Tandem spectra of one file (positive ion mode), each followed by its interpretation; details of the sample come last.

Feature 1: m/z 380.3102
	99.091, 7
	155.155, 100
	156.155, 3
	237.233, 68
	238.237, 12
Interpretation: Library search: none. Candidate ion formulas, none certain: C22H42N3S+ 0.14. Small ions: 155.155 C9H19N2+. Eluted at 9.2 min.

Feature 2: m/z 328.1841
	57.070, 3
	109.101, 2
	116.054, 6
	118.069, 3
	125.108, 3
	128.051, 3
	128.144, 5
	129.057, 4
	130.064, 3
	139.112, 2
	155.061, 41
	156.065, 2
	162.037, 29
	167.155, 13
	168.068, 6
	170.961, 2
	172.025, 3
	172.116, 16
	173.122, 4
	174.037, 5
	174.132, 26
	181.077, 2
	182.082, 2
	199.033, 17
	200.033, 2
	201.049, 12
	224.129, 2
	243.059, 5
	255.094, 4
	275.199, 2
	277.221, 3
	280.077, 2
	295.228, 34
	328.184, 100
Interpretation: Ion C19H26N3S+, likely [M+H]+ of C19H25N3S; structure open. (p = 0.80). Eluted at 9.2 min.
Fragment ions: m/z 328.184 precursor; m/z 201.049 C11H9N2S+; m/z 199.033 C11H7N2S+; m/z 181.077 C12H9N2+; m/z 174.132 C9H20NS+; m/z 174.037 C10H8NS+; m/z 172.116 C9H18NS+; m/z 168.068 C11H8N2+•; m/z 167.155 C10H19N2+; m/z 162.037 C9H8NS+; m/z 155.061 C10H7N2+; m/z 128.144 C8H18N+; m/z 125.108 C7H13N2+; m/z 118.069 C5H12NS+; m/z 116.054 C5H10NS+; m/z 109.101 C8H13+; m/z 57.070 C4H9+

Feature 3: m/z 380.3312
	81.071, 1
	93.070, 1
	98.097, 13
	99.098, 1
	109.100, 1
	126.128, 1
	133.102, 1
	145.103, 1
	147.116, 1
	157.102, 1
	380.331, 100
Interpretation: Ion C27H42N+, likely [M+H]+ of C27H41N; structure open. (p = 0.86). Eluted at 9.2 min.
Fragment ions: m/z 380.331 precursor; m/z 157.102 C12H13+; m/z 133.102 C10H13+; m/z 126.128 C8H16N+; m/z 98.097 C6H12N+; m/z 93.070 C7H9+; m/z 81.071 C6H9+
Chance of each structure for C27H41N [M+H]+: 0.34 Solanidiene, CC1CCC2C(C)C3C(CC4C5CC=C6C=CCCC6(C)C5CCC43C)N2C1; 0.66 other

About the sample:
Instrument: ESI-qQTOF Impact II
This injection: method: positive mode LC-MS/MS; extract: ethyl acetate crude extract; run type: medium control; medium: A1 medium
Project: Streptomyces sp. BRA-346 HeterologousExpression
